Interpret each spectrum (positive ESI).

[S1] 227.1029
84.0446 56 C4H6NO+
84.0816 2
84.9607 5
85.0485 4
105.9357 2
113.9650 3
116.0707 100 C5H10NO2+
117.0743 7
128.9523 4
146.9635 4
154.0880 3
162.0091 2
163.9404 14
166.0522 4
170.0815 7 C8H12NO3+ (loss of C2H3NO)
181.0970 17 C9H13N2O2+ (loss of CH2O2)
181.9511 8
186.9579 3
200.9210 4
203.9408 2
209.0925 13 C10H13N2O3+ (loss of H2O)
227.1033 35 C10H15N2O4+ (precursor)
ID: [M+H]+ of C10H14N2O4; a weak lead is PyroGlu-Pro, O=C1CCC(C(=O)N2CCCC2C(=O)O)N1 or something close to it. Class: Carboxylic acids and derivatives. Eluted at 0.6 min.
Chance of each structure for C10H14N2O4 [M+H]+: PyroGlu-Pro, O=C1CCC(C(=O)N2CCCC2C(=O)O)N1 0.20; CC1=NC(C(=O)N2CCCC2C(=O)O)CO1 0.05; none of these 0.75

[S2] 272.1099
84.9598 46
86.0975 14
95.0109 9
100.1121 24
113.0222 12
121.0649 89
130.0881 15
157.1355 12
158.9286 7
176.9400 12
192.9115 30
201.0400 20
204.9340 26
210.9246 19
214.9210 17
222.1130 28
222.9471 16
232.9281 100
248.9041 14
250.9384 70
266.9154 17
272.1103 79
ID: By mass alone: 100.1121 C6H14N+, 86.0975 C5H12N+. Formula: undetermined. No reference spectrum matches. Eluted at 0.6 min.

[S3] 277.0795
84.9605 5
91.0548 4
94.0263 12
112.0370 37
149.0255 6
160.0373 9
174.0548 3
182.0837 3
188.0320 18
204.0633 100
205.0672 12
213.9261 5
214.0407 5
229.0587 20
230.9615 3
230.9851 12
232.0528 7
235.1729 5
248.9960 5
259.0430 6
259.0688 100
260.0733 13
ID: Neutral losses: H2O to 259.0688. Formula candidates: C11H14N2NaO5+ 0.41; C11H12F3N2O3+ 0.08. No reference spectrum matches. Eluted at 0.6 min.

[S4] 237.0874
75.0927 2
110.0601 3 C6H8NO+
120.0811 2 C8H10N+
134.0614 1
138.0551 6 C7H8NO2+ (loss of C4H5NO2)
163.0391 14 C9H7O3+ (loss of C2H6N2O)
164.0182 1
164.0447 2
166.0500 31 C8H8NO3+ (loss of C3H5NO)
167.0538 3
172.9548 2
176.0712 3 C10H10NO2+ (loss of CH3NO2)
177.0562 1
193.0975 4 C10H13N2O2+ (loss of CO2)
205.0639 1
209.0948 1
213.9251 1
214.0410 1
220.0972 19
221.1005 3
232.0528 2
237.0872 100 C11H13N2O4+ (precursor)
ID: Likely formula C11H12N2O4 ([M+H]+, ion C11H13N2O4+). This scan alone may not settle the call. Eluted at 0.6 min.

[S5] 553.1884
81.0336 5 C5H5O+
85.0290 1
97.0293 3
109.0285 60 C6H5O2+
110.0318 5
110.0602 4 C6H8NO+
122.0607 2
127.0390 11 C6H7O3+
138.0550 22 C7H8NO2+
139.0402 2
139.0594 1
155.0356 1
166.0500 100 C8H8NO3+
167.0535 9
178.0503 5 C9H8NO3+
194.0449 15 C9H8NO4+
246.0792 1
320.0797 1
447.3506 2
ID: Tentative composition C21H33N2O15+. Eluted at 0.6 min.

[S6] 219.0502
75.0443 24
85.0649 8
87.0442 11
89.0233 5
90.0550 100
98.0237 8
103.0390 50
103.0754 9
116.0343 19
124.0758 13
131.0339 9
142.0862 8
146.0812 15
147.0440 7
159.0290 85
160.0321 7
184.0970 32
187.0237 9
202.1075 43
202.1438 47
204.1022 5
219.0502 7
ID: Tentative composition C8H11O7+. This scan alone may not settle the call. Much of the strong signal is not assigned to this ion. Eluted at 0.6 min.

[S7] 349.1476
85.0290 1 C4H5O2+
86.0972 1
90.9775 1
98.0608 1
111.0449 1 C6H7O2+
125.0605 1 C7H9O2+
139.0389 7 C7H7O3+
140.0681 5
169.0519 3
169.0991 2
171.0650 12 C8H11O4+
187.0939 6 C7H16NaO4+
187.1083 2
274.2059 1
349.1470 100 C13H26NaO9+ (precursor)
ID: Likely formula C13H26O9 ([M+Na]+, ion C13H26NaO9+). Eluted at 0.6 min.

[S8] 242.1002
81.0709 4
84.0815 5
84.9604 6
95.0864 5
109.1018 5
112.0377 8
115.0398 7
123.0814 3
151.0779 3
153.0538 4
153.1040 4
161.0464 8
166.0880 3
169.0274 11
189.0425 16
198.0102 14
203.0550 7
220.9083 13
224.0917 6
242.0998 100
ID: Tentative composition C9H17NNaO5+. This scan alone may not settle the call. Eluted at 0.6 min.

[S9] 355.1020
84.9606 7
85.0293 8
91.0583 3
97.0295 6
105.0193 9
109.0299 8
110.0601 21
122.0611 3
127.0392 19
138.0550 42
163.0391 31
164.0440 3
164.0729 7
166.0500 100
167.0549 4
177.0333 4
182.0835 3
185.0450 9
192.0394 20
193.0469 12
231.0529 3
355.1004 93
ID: Likely formula C14H20O9 ([M+Na]+, ion C14H20NaO9+). Eluted at 0.6 min.

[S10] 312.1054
84.0454 5 C4H6NO+
84.9599 53
85.0286 27 C4H5O2+
97.0285 7 C5H5O2+
102.9703 10
109.0294 4 C6H5O2+
127.0406 5
136.0759 13 C8H10NO+
150.0552 100 C8H8NO2+
151.0587 12
162.0579 5
165.0548 14 C9H9O3+
180.0882 23
182.0817 12 C9H12NO3+
192.9136 6
240.0177 11
241.0060 6
248.9007 10
258.0283 9
266.9106 9
268.0134 12
286.0228 9
ID: Tentative composition C14H18NO7+. Eluted at 0.6 min.

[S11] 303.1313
84.9598 12
85.0528 2
100.0758 72 C5H10NO+
101.0607 3 C5H9O2+
101.0801 4
102.0915 8 C5H12NO+
102.9710 2
111.1170 9 C8H15+
158.0597 6 C10H8NO+
164.0811 2
180.9974 1
189.0264 1
214.0199 3
240.0200 2
244.0582 31 C11H11NNaO4+ (loss of C3H9N)
245.0653 4
253.8835 3
258.0326 1
263.9835 2
281.9948 2
285.1207 6 C14H18N2NaO3+ (loss of H2O)
303.1313 100 C14H20N2NaO4+ (precursor)
ID: Tentative composition C14H20N2NaO4+. Class: Carboxylic acids and derivatives. Another ion of the same compound would help confirm this. Eluted at 0.6 min.

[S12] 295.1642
84.9598 13
86.0966 100 C5H12N+
87.0997 6
102.9703 3
107.0492 2
132.1020 3
136.0760 2
158.9280 2
162.0915 4
176.9381 1
190.0869 3
204.9334 2
208.0971 2
222.9914 2
232.9284 11
240.0188 2
241.0022 2
244.8857 2
249.1598 2
250.9395 6
258.0285 2
295.1647 70 C15H23N2O4+ (precursor)
ID: Tentative composition C15H23N2O4+. This scan alone may not settle the call. Eluted at 0.7 min.

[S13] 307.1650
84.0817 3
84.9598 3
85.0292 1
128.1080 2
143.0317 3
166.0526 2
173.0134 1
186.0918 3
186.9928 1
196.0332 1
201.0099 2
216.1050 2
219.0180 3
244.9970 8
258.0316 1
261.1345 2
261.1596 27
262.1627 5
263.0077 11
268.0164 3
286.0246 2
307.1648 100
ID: Tentative composition C16H23N2O4+. This scan alone may not settle the call. Eluted at 0.7 min.

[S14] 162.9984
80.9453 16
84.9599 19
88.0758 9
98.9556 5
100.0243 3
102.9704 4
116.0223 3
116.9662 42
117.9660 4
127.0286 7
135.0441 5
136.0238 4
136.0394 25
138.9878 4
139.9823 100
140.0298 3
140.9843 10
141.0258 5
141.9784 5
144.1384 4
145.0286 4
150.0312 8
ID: Likely inorganic or metal-containing ion. Eluted at 0.7 min.

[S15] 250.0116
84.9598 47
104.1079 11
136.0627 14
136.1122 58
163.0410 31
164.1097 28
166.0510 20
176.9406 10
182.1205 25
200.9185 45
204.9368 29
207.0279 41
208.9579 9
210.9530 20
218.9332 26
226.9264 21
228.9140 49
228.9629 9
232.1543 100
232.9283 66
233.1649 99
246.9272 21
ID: Tentative composition C9H9KNO5+. Another ion of the same compound would help confirm this. Much of the strong signal is not assigned to this ion. Eluted at 0.7 min.

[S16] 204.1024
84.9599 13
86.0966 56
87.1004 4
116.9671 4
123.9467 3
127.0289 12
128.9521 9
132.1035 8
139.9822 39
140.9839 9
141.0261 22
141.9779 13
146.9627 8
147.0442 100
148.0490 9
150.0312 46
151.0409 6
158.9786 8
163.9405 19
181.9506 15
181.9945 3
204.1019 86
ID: Tentative composition C12H14NO2+. Eluted at 0.7 min.

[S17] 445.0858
91.0583 2
109.0290 1
160.0389 1
161.0210 81 C7H6NaO3+
162.0242 8
234.0157 6
234.0374 100 C9H9NNaO5+
235.0408 13
266.1408 1
359.0357 3
ID: Tentative composition C18H18N2NaO10+. Eluted at 0.7 min.

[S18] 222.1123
84.9599 13
91.0543 14 C7H7+
113.9637 13
119.0493 45 C8H7O+
120.0808 15 C8H10N+
121.0650 11 C8H9O+
135.0441 11 C8H7O2+ (loss of C4H9NO)
141.9606 13
147.0442 46 C9H7O2+ (loss of C3H9NO)
148.0495 9
155.9748 28
156.9827 8
159.9692 16
163.0412 19
165.0550 9 C9H9O3+ (loss of C3H7N)
176.1072 22 C11H14NO+ (loss of CH2O2)
177.9568 15
178.1228 40 C11H16NO+ (loss of CO2)
200.9725 24
204.1021 27 C12H14NO2+ (loss of H2O)
205.1065 8
222.1127 100 C12H16NO3+ (precursor)
ID: Likely formula C12H15NO3 ([M+H]+, ion C12H16NO3+). Eluted at 0.7 min.

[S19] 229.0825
84.9606 19
86.0605 7 C4H8NO+
86.0974 17
95.0861 5 C7H11+
97.1019 5 C7H13+
110.0612 17
111.0450 7 C6H7O2+
116.0717 6 C5H10NO2+
138.0552 78 C7H8NO2+ (loss of C2H5NO3)
139.0391 97 C7H7O3+ (loss of C2H6N2O2)
148.0880 6
163.9418 5
166.0500 100 C8H8NO3+ (loss of CH5NO2)
167.0553 8
189.0096 18
198.0487 5
200.9213 14
203.0323 5
207.0209 23
212.0578 7
216.0872 5
218.9315 7
ID: Likely formula C9H9NO5 ([M+NH4]+, ion C9H13N2O5+). Eluted at 0.7 min.

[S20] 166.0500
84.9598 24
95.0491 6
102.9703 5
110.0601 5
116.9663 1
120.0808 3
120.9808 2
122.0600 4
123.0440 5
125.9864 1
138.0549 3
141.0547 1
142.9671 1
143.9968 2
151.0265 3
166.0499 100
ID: Tentative composition C8H8NO3+. Possibly formed in the source. Eluted at 0.7 min.

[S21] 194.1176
89.0598 5
95.0492 3 C6H7O+ (loss of C5H9NO)
107.0491 4 C7H7O+ (loss of C4H9NO)
109.9588 3
110.0602 5 C6H8NO+ (loss of C5H8O)
113.9638 5
135.0441 52 C8H7O2+ (loss of C3H9N)
136.0477 5
136.0758 7 C8H10NO+ (loss of C3H6O)
137.0598 3 C8H9O2+ (loss of C3H7N)
141.9701 3
149.9616 3
150.0551 9 C8H8NO2+ (loss of C3H8)
153.0543 3
166.0501 34
167.0535 4
170.9733 3
172.9526 5
172.9772 3
178.0500 12
179.0705 3
194.1177 100 C11H16NO2+ (precursor)
ID: Likely formula C11H15NO2 ([M+H]+, ion C11H16NO2+). Eluted at 0.7 min.

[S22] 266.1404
84.9606 18
105.0699 75 C8H9+
106.0743 7
134.0964 46 C9H12N+
136.0621 20
147.0442 62 C9H7O2+
148.0498 9
152.0588 15
155.0026 4
173.0127 12
186.9934 7
201.0100 9
204.1020 100 C12H14NO2+ (loss of C2H6O2)
205.1087 15 C12H15NO2+•
216.8950 8
219.0217 9
237.9123 7
244.8905 11
245.0007 11
248.1292 12 C14H18NO3+ (loss of H2O)
263.0074 18
266.1389 89 C14H20NO4+ (precursor)
ID: Tentative composition C14H20NO4+. This scan alone may not settle the call. Eluted at 0.7 min.

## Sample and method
Sample origin: Zea mays
Instrument: Q-Exactive
Preparation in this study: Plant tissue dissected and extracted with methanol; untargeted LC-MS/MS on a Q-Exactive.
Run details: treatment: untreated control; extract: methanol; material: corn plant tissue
Study: Corn-Bacillus Interaction V
